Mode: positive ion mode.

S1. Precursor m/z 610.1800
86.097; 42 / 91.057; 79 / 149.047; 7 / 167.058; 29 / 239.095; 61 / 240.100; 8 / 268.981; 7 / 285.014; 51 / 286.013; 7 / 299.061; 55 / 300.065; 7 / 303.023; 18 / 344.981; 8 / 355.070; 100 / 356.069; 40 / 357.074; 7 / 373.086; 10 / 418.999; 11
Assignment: Reads as siloxane background ion. Confidence 0.95. tR 4.7 min.

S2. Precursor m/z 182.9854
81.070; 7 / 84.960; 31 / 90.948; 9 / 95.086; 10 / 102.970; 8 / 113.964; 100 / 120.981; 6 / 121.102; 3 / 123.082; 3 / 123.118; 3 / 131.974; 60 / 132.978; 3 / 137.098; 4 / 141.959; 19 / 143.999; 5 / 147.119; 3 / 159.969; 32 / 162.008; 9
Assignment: Reads as inorganic or metal-containing ion. Confidence 0.80. tR 4.7 min.

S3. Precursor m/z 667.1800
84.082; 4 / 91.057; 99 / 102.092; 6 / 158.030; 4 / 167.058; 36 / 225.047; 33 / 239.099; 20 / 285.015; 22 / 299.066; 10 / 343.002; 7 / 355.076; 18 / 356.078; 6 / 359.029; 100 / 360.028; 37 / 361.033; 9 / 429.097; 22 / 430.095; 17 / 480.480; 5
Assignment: Reads as siloxane background ion. Confidence 0.95. tR 4.7 min.

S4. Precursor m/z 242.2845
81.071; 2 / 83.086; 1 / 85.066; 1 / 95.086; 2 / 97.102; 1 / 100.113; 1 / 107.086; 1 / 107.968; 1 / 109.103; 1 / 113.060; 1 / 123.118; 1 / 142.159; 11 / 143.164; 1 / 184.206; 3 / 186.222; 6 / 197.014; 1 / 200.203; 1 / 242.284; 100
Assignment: [M]+ of C16H36N, probably Tetrabutylammonium, CCCC[N+](CCCC)(CCCC)CCCC. Confidence 0.77. tR 4.7 min.
Peaks: 83.086 = C6H11+ (loss of C10H25N) | 97.102 = C7H13+ (loss of C9H23N) | 100.113 = C6H14N+ (loss of C10H22) | 142.159 = C9H20N+ (loss of C7H16) | 184.206 = C12H26N+ (loss of C4H10) | 186.222 = C12H28N+ (loss of C4H8) | 242.284 = precursor
Chance of each structure for C16H36N [M]+: Tetrabutylammonium, CCCC[N+](CCCC)(CCCC)CCCC: 77% | other: 23%

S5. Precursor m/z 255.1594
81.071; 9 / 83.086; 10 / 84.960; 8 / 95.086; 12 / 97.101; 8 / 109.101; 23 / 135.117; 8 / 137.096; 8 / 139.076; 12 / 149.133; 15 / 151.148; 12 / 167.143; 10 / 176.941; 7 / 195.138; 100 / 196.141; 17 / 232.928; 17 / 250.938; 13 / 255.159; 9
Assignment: C14H23O4+; most likely C14H22O4 as [M+H]+. No structure assigned. Confidence 0.86. tR 4.7 min.
Peaks: 81.071 = C6H9+ (loss of C8H14O4) | 83.086 = C6H11+ (loss of C8H12O4) | 95.086 = C7H11+ (loss of C7H12O4) | 97.101 = C7H13+ (loss of C7H10O4) | 109.101 = C8H13+ (loss of C6H10O4) | 135.117 = C10H15+ (loss of C4H8O4) | 137.096 = C9H13O+ (loss of C5H10O3) | 139.076 = C8H11O2+ (loss of C6H12O2) | 149.133 = C11H17+ (loss of C3H6O4) | 151.148 = C11H19+ (loss of C3H4O4) | 167.143 = C11H19O+ (loss of C3H4O3) | 195.138 = C12H19O2+ (loss of C2H4O2) | 255.159 = precursor

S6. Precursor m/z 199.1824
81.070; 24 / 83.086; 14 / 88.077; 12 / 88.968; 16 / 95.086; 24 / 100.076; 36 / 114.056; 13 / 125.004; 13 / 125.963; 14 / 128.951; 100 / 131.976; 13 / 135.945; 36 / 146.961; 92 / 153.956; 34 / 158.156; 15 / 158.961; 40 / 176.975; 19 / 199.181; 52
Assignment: Ion formula probably C11H23N2O+. This spectrum alone may not be enough to confirm it. Some main peaks are unassigned, so the spectrum may be mixed. tR 4.7 min.

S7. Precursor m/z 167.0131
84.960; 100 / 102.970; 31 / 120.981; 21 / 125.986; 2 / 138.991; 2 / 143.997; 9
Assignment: Reads as inorganic or metal-containing ion. Confidence 0.80. tR 4.7 min.

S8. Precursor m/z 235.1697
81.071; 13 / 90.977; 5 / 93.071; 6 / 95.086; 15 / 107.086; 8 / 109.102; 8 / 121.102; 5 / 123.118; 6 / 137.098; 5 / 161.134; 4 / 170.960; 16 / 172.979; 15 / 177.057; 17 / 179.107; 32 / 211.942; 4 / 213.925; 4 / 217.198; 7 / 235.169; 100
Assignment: C15H23O2+; most likely C15H22O2 as [M+H]+. No structure assigned. Confidence 0.80. tR 4.7 min.
Peaks: 81.071 = C6H9+ (loss of C9H14O2) | 93.071 = C7H9+ (loss of C8H14O2) | 95.086 = C7H11+ (loss of C8H12O2) | 107.086 = C8H11+ (loss of C7H12O2) | 109.102 = C8H13+ (loss of C7H10O2) | 121.102 = C9H13+ (loss of C6H10O2) | 123.118 = C9H15+ (loss of C6H8O2) | 179.107 = C11H15O2+ (loss of C4H8) | 235.169 = precursor
Chance of each structure for C15H22O2 [M+H]+: Polygodial, CC1(C)CCCC2(C)C(C=O)C(C=O)=CCC12: 28% | CC(C=CC1CCC(C)=CC1(C)C)=CC(=O)O: 3% | other: 69%

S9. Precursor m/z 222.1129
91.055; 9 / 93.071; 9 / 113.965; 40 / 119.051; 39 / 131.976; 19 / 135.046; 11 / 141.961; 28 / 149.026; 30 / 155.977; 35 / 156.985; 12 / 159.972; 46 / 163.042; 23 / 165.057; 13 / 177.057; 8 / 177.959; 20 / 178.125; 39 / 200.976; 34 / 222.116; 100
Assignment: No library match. No formula scored well. Losses from the precursor: C5H7NO3 to 93.071. Fragments with one fitting formula: 93.071 C7H9+, 91.055 C7H7+. tR 4.7 min.

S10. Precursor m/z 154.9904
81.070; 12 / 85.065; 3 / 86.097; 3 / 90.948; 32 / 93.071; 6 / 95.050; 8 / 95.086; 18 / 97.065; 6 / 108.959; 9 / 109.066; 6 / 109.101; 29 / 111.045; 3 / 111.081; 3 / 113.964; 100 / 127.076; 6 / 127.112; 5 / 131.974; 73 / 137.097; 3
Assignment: Reads as iron adduct ion (FeC4H7N2O+). Confidence 0.92. tR 4.8 min.

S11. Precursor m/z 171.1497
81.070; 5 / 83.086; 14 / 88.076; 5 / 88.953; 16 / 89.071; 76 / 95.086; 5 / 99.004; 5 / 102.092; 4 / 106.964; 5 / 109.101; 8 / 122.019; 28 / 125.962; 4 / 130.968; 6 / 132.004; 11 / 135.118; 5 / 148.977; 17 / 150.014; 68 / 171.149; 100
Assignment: Ion formula probably C9H19N2O+. This spectrum alone may not be enough to confirm it. tR 4.8 min.

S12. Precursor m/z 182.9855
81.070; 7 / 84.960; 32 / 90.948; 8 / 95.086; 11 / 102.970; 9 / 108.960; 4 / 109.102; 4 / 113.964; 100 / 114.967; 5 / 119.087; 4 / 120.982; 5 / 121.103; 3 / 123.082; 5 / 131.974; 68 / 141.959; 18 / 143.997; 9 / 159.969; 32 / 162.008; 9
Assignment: Reads as inorganic or metal-containing ion. Confidence 0.80. tR 4.8 min.

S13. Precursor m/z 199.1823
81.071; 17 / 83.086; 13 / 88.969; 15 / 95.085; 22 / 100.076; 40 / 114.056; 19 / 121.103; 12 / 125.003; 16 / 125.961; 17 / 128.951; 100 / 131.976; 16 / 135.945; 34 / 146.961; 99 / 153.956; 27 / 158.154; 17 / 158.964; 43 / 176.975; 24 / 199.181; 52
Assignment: Ion formula probably C11H23N2O+. This spectrum alone may not be enough to confirm it. Some main peaks are unassigned, so the spectrum may be mixed. tR 4.8 min.

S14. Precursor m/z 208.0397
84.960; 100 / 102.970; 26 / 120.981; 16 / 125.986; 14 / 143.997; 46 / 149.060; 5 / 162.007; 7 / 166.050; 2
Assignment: Reads as calcium adduct ion (CaC7H10N3O2+). Confidence 0.80. tR 4.8 min.

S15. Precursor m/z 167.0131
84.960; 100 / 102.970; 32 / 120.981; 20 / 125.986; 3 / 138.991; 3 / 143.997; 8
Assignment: Reads as inorganic or metal-containing ion. Confidence 0.80. tR 4.8 min.

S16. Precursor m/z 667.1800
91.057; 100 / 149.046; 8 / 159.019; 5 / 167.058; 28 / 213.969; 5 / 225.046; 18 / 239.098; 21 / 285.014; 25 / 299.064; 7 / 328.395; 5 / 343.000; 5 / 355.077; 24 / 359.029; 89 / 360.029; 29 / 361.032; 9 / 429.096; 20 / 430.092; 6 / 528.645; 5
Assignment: Reads as siloxane background ion. Confidence 0.95. tR 4.8 min.

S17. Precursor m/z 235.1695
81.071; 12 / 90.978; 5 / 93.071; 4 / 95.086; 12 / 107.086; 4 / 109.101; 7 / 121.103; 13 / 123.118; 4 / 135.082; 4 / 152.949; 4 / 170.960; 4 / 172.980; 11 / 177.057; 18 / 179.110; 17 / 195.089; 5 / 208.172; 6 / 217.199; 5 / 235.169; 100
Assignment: Ion formula probably C15H23O2+. tR 4.8 min.

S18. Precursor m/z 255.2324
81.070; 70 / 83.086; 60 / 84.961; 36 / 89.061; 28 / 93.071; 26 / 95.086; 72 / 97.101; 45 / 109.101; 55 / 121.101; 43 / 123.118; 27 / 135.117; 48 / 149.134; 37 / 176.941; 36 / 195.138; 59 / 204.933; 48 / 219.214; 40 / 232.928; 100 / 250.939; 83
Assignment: The ion is C16H31O2+. Confidence 1.00. tR 4.8 min.
Peaks: 81.070 = C6H9+ (loss of C10H22O2) | 83.086 = C6H11+ (loss of C10H20O2) | 93.071 = C7H9+ (loss of C9H22O2) | 95.086 = C7H11+ (loss of C9H20O2) | 97.101 = C7H13+ (loss of C9H18O2) | 109.101 = C8H13+ (loss of C8H18O2) | 121.101 = C9H13+ (loss of C7H18O2) | 123.118 = C9H15+ (loss of C7H16O2) | 135.117 = C10H15+ (loss of C6H16O2)

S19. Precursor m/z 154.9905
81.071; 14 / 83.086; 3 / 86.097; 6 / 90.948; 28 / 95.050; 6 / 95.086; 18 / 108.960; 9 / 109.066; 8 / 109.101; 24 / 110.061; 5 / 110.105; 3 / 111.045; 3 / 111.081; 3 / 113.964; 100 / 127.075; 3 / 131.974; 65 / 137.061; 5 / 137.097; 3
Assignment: Reads as iron adduct ion (FeC4H7N2O+). Confidence 0.92. tR 4.8 min.

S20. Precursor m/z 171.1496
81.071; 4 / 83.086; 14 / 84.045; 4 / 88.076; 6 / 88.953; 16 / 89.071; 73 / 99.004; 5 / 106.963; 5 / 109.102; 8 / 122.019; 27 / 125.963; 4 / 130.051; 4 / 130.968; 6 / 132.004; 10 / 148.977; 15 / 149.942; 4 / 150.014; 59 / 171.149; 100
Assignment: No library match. No formula scored well. Fragments with one fitting formula: 109.102 C8H13+, 89.071 C3H9N2O+, 88.076 C4H10NO+, 84.045 C4H6NO+, 83.086 C6H11+, 81.071 C6H9+. tR 4.9 min.

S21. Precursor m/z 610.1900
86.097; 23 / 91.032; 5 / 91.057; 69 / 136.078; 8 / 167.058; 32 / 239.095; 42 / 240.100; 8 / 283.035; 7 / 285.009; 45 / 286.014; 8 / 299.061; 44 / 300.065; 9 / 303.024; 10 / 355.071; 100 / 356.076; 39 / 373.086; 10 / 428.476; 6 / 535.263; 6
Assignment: Reads as siloxane background ion. Confidence 0.95. tR 4.9 min.

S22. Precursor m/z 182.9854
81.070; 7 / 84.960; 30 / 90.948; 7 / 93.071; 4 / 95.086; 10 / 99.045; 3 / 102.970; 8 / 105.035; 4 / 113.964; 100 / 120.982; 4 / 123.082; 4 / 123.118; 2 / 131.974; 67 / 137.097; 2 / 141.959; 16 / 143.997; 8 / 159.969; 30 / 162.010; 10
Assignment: Reads as inorganic or metal-containing ion. Confidence 0.80. tR 4.9 min.

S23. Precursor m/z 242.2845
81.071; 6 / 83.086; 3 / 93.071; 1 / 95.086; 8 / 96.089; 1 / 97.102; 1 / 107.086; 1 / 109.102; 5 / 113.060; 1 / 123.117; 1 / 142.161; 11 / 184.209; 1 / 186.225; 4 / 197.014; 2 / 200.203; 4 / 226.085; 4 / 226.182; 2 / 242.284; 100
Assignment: The ion is C16H36N+. This scan alone may not settle the call. tR 4.9 min.

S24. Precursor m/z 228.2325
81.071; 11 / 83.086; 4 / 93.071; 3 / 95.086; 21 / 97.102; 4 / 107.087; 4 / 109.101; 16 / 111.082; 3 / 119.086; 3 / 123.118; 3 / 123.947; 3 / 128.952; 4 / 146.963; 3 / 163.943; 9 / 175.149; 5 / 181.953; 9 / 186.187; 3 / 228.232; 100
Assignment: The ion is C14H30NO+. This scan alone may not settle the call. Confidence 0.98. tR 4.9 min.
Peaks: 81.071 = C6H9+ (loss of C8H21NO) | 83.086 = C6H11+ (loss of C8H19NO) | 93.071 = C7H9+ (loss of C7H21NO) | 95.086 = C7H11+ (loss of C7H19NO) | 97.102 = C7H13+ (loss of C7H17NO) | 107.087 = C8H11+ (loss of C6H19NO) | 109.101 = C8H13+ (loss of C6H17NO) | 111.082 = C7H11O+ (loss of C7H19N) | 123.118 = C9H15+ (loss of C5H15NO) | 228.232 = precursor

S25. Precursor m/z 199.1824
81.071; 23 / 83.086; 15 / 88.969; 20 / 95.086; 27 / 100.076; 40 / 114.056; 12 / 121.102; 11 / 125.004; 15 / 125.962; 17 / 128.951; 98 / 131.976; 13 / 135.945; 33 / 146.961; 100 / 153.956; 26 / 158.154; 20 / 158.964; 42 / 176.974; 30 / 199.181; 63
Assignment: Ion formula probably C11H23N2O+. This spectrum alone may not be enough to confirm it. Some main peaks are unassigned, so the spectrum may be mixed. tR 4.9 min.

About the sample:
Mass spectrometer: Q Exactive
Preparation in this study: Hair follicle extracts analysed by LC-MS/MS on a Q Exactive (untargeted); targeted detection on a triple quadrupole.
Run type: standard
Data set: hair follicles propimycin detection
